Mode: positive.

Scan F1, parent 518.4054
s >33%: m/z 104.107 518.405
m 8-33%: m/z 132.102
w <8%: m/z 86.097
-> [M+H]+ of C28H55NO7; a weak lead is LDGCC 18:0, CCCCCCCCCCCCCCCCCC(=O)OCC(O)COC(OCC[N+](C)(C)C)C(=O)[O-] or something close to it. It comes off at 648 s.
Structure candidates for C28H55NO7 [M+H]+, most likely first: LDGCC 18:0, CCCCCCCCCCCCCCCCCC(=O)OCC(O)COC(OCC[N+](C)(C)C)C(=O)[O-] 0.61 | other 0.39
Annotated peaks: m/z 104.107 C5H14NO+ | m/z 132.102 C6H14NO2+ | m/z 518.405 C28H56NO7+ precursor

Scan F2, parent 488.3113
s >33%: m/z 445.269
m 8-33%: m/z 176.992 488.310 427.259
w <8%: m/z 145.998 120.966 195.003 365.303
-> Likely the lipid LPE O-18:1 (C23H48NO6P, [M+Na]+). It comes off at 653 s.
Annotated peaks: m/z 145.998 C2H6NNaO3P+ | m/z 176.992 C3H7NaO5P+ | m/z 195.003 C3H9NaO6P+ | m/z 427.259 C21H41NaO5P+ (loss of C2H7NO) | m/z 445.269 C21H43NaO6P+ (loss of C2H5N) | m/z 488.310 C23H48NNaO6P+ precursor

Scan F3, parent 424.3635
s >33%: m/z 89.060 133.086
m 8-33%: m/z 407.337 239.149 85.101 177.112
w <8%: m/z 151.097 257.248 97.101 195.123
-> [M+NH4]+ of C22H46O6; probably Laureth-5, CCCCCCCCCCCCOCCOCCOCCOCCOCCO or a near isomer. It comes off at 654 s.
Structure candidates for C22H46O6 [M+NH4]+, most likely first: Laureth-5, CCCCCCCCCCCCOCCOCCOCCOCCOCCO 0.82 | other 0.18
Annotated peaks: m/z 85.101 C6H13+ | m/z 151.097 C6H15O4+ | m/z 239.149 C10H23O6+ | m/z 407.337 C22H47O6+ (loss of NH3)

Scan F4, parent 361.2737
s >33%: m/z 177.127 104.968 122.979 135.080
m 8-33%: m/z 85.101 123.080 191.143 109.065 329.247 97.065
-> Best ion formula, uncertain: C23H37O3+. This ion alone may not settle the call. It comes off at 658 s.
Annotated peaks: m/z 85.101 C6H13+ | m/z 97.065 C6H9O+ | m/z 109.065 C7H9O+ | m/z 123.080 C8H11O+ | m/z 135.080 C9H11O+ | m/z 177.127 C12H17O+ | m/z 191.143 C13H19O+ | m/z 329.247 C22H33O2+ (loss of CH4O)

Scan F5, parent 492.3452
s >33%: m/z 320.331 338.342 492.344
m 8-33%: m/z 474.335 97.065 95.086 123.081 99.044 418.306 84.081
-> Likely the lipid LPE O-20:2 (C25H50NO6P, [M+H]+). It comes off at 658 s.
Annotated peaks: m/z 84.081 C5H10N+ | m/z 95.086 C7H11+ | m/z 97.065 C6H9O+ | m/z 99.044 C5H7O2+ | m/z 123.081 C8H11O+ | m/z 320.331 C22H42N+ | m/z 338.342 C22H44NO+ | m/z 474.335 C25H49NO5P+ (loss of H2O) | m/z 492.344 C25H51NO6P+ precursor

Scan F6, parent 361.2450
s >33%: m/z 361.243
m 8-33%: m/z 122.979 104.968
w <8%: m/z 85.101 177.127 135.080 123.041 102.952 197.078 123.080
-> Fragments with one fitting formula: 135.080 C9H11O+, 85.101 C6H13+. It comes off at 659 s.

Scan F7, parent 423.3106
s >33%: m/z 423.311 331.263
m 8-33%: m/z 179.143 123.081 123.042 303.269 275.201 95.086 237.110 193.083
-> Ion C25H43O5+, likely [M+H]+ of C25H42O5; structure open. It comes off at 660 s.
Structure candidates for C25H42O5 [M+H]+, most likely first: CCCCCc1oc(C=CCCCCCCCCC(=O)OCC(O)CO)c(C)c1C (in silico) 0.16 | other 0.84
Annotated peaks: m/z 95.086 C7H11+ | m/z 123.081 C8H11O+ | m/z 179.143 C12H19O+ | m/z 275.201 C18H27O2+ | m/z 303.269 C21H35O+ | m/z 331.263 C22H35O2+ (loss of C3H8O3) | m/z 423.311 C25H43O5+ precursor

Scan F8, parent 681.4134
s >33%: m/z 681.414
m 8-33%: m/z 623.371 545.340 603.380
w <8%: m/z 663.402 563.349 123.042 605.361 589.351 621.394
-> [M+Na]+ of C42H58O6; a weak lead is Fucoxanthin, CC(=O)OC1CC(C)(C)C(=C=CC(C)=CC=CC(C)=CC=CC=C(C)C=CC=C(C)C(=O)CC23OC2(C)CC(O)CC3(C)C)C(C)(O)C1 or something close to it. Class: Prenol lipids. It comes off at 664 s.
Structure candidates for C42H58O6 [M+Na]+, most likely first: Fucoxanthin, CC(=O)OC1CC(C)(C)C(=C=CC(C)=CC=CC(C)=CC=CC=C(C)C=CC=C(C)C(=O)CC23OC2(C)CC(O)CC3(C)C)C(C)(O)C1 0.22 | CC(=O)OC1CC(C)(C)C(=CCC(C)=CC=CC(C)=CC=CC=C(C)C=CC=C(C)C(=O)CC23OC2(C)CC(O)C2CC23C)C(C)(O)C1 0.07 | CC(=O)OC1CC(O)C(=C=C(C)C(C)=CC=CC(C)=CC=CC=C(C)C=CC=C(C)C(=O)CC23OC2(C)CC(O)CC3(C)C)C(C)(C)C1 0.07 | CC(=O)OC1CC(C)(C)C(=CCC(C)=CC=CC(C)=CCCC=C(C)C=CC=C(C)C(=O)CC23OC2(C)CC(O)C2CC23C)C2(O)CC12 0.05 | other 0.59
Annotated peaks: m/z 123.042 C5H8NaO2+ | m/z 563.349 C37H48NaO3+ | m/z 603.380 C40H52NaO3+ (loss of C2H6O3) | m/z 663.402 C42H56NaO5+ (loss of H2O) | m/z 681.414 C42H58NaO6+ precursor

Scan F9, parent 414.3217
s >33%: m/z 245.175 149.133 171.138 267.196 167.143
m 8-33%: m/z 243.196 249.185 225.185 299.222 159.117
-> Best ion formula, uncertain: C23H44NO5+. It comes off at 670 s.
Annotated peaks: m/z 149.133 C11H17+ | m/z 159.117 C12H15+ | m/z 167.143 C11H19O+ | m/z 171.138 C10H19O2+ | m/z 225.185 C14H25O2+ | m/z 243.196 C14H27O3+ | m/z 245.175 C13H25O4+ | m/z 267.196 C16H27O3+ | m/z 299.222 C17H31O4+

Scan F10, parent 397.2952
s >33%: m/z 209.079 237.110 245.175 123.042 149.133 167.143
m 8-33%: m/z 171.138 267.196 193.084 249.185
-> Best ion formula, uncertain: C23H41O5+. This ion alone may not settle the call. It comes off at 670 s.
Annotated peaks: m/z 149.133 C11H17+ | m/z 167.143 C11H19O+ | m/z 171.138 C10H19O2+ | m/z 245.175 C13H25O4+ | m/z 249.185 C16H25O2+ | m/z 267.196 C16H27O3+

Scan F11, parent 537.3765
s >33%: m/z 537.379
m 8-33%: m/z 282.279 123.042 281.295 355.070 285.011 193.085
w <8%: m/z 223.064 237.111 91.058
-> Unknown. It comes off at 672 s.

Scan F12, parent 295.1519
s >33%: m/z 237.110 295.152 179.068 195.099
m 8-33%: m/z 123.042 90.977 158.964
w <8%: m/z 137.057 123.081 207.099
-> Best ion formula, uncertain: C14H24NaO5+. It comes off at 673 s.
Annotated peaks: m/z 123.042 C5H8NaO2+ | m/z 123.081 C8H11O+ | m/z 137.057 C6H10NaO2+ | m/z 179.068 C8H12NaO3+ | m/z 195.099 C9H16NaO3+ | m/z 207.099 C10H16NaO3+ (loss of C4H8O2) | m/z 237.110 C11H18NaO4+ (loss of C3H6O) | m/z 295.152 C14H24NaO5+ precursor

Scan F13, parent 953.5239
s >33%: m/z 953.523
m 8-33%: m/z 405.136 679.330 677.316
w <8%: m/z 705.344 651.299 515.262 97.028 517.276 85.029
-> Fragments with one fitting formula: 97.028 C5H5O2+, 85.029 C4H5O2+. It comes off at 676 s.

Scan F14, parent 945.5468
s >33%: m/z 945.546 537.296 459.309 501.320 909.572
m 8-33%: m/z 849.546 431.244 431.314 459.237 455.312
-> Neutral losses: HCl to 909.572. It comes off at 678 s.

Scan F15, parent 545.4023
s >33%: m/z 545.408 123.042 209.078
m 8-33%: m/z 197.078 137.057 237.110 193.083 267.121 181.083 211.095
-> Ranked ion formulas (unconfirmed): C28H58NaO8+, score 0.19. It comes off at 682 s.

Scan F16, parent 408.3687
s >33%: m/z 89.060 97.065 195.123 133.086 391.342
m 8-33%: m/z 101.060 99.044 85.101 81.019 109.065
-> Best ion formula, uncertain: C22H50NO5+. It comes off at 682 s.
Structure candidates for C22H46O5 [M+NH4]+, most likely first: 2-[2-[2-(2-tetradecoxyethoxy)ethoxy]ethoxy]ethanol, CCCCCCCCCCCCCCOCCOCCOCCOCCO 0.39 | other 0.61
Annotated peaks: m/z 81.019 CH5O4+ | m/z 85.101 C6H13+ | m/z 97.065 C6H9O+ | m/z 99.044 C5H7O2+ | m/z 101.060 C5H9O2+ | m/z 109.065 C7H9O+ | m/z 195.123 C8H19O5+ | m/z 391.342 C22H47O5+ (loss of NH3)

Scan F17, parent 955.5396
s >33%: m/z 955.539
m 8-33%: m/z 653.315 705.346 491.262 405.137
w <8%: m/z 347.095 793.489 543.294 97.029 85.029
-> Neutral losses: C6H10O5 to 793.489. Fragments with one fitting formula: 97.029 C5H5O2+, 85.029 C4H5O2+. It comes off at 683 s.

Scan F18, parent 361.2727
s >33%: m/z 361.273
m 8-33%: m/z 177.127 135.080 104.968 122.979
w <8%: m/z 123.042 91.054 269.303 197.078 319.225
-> Best ion formula, uncertain: C23H37O3+. A better scan would help confirm this. It comes off at 685 s.
Annotated peaks: m/z 91.054 C7H7+ | m/z 135.080 C9H11O+ | m/z 177.127 C12H17O+ | m/z 361.273 C23H37O3+ precursor

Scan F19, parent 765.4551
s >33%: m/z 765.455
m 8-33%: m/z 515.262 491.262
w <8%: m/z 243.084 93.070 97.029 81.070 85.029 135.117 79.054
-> Fragments with one fitting formula: 135.117 C10H15+, 97.029 C5H5O2+, 93.070 C7H9+, 85.029 C4H5O2+, 81.070 C6H9+, 79.054 C6H7+. It comes off at 691 s.

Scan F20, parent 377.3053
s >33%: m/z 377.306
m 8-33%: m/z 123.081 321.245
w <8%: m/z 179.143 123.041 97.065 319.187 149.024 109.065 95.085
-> Best ion formula, uncertain: C24H41O3+. It comes off at 693 s.
Structure candidates for C24H40O3 [M+H]+, most likely first: CCCCCc1oc(CCCCCCCCC=CC(=O)OCC)c(C)c1C 0.13 | CCCCCCC=CC(=O)C1=C(CCC2COC(CC)(CC)O2)CCCC1 0.06 | C=C(O)CC1CCC(C)C(C(C)=CC=CC(C)CC2(C)OC2CCCC)O1 0.03 | other 0.78
Annotated peaks: m/z 95.085 C7H11+ | m/z 97.065 C6H9O+ | m/z 109.065 C7H9O+ | m/z 123.081 C8H11O+ | m/z 179.143 C12H19O+ | m/z 377.306 C24H41O3+ precursor

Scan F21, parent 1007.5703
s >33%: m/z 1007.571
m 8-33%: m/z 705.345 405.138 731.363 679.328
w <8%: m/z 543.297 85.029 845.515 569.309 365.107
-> Neutral losses: C6H10O5 to 845.515. Fragments with one fitting formula: 85.029 C4H5O2+. It comes off at 695 s.

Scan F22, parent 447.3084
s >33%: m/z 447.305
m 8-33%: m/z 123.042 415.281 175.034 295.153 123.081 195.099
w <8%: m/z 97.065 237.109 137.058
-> Neutral losses: CH4O to 415.281. Fragments with one fitting formula: 123.081 C8H11O+, 97.065 C6H9O+. It comes off at 696 s.

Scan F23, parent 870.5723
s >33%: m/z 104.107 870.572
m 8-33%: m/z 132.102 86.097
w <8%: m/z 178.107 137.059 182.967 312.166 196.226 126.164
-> Fragments with one fitting formula: 132.102 C6H14NO2+, 104.107 C5H14NO+, 86.097 C5H12N+. Often a marker: 104.107 (choline); isomers are possible. It comes off at 701 s.

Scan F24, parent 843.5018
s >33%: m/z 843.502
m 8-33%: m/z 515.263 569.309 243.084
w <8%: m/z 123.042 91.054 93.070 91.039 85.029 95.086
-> Fragments with one fitting formula: 95.086 C7H11+, 93.070 C7H9+, 91.054 C7H7+, 91.039 C3H7O3+, 85.029 C4H5O2+. Often a marker: 91.054 (benzyl or tropylium); isomers are possible. It comes off at 709 s.

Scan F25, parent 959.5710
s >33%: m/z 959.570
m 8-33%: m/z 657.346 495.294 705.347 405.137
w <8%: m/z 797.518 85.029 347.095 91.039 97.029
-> Neutral losses: C6H10O5 to 797.518. Fragments with one fitting formula: 97.029 C5H5O2+, 91.039 C3H7O3+, 85.029 C4H5O2+. It comes off at 716 s.

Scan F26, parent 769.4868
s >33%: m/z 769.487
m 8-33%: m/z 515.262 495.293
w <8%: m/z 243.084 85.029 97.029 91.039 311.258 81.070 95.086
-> Fragments with one fitting formula: 97.029 C5H5O2+, 95.086 C7H11+, 91.039 C3H7O3+, 85.029 C4H5O2+, 81.070 C6H9+. It comes off at 727 s.

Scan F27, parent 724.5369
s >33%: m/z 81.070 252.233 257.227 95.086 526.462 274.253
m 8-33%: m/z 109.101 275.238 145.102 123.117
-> Likely the lipid HexCer 35:4;O3 (C41H73NO9, [M+H]+). It comes off at 735 s.
Annotated peaks: m/z 81.070 C6H9+ | m/z 95.086 C7H11+ | m/z 109.101 C8H13+ | m/z 123.117 C9H15+ | m/z 145.102 C11H13+ | m/z 252.233 C16H30NO+ | m/z 257.227 C19H29+ | m/z 274.253 C19H32N+ | m/z 275.238 C19H31O+ | m/z 526.462 C35H60NO2+

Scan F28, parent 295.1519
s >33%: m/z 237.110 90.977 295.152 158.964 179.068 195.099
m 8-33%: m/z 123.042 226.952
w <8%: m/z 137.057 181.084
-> Best ion formula, uncertain: C14H24NaO5+. It comes off at 749 s.
Annotated peaks: m/z 123.042 C5H8NaO2+ | m/z 137.057 C6H10NaO2+ | m/z 179.068 C8H12NaO3+ | m/z 181.084 C8H14NaO3+ | m/z 195.099 C9H16NaO3+ | m/z 237.110 C11H18NaO4+ (loss of C3H6O) | m/z 295.152 C14H24NaO5+ precursor

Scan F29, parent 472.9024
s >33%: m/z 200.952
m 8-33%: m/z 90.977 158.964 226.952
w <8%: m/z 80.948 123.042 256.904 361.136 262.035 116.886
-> Reads as inorganic or metal-containing ion. It comes off at 788 s.

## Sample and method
Source given for the study: Coral
MS platform: Q Exactive
Material: whole coral
Study: Coral Organelles
Keywords: Coral, non-targted metabolomics
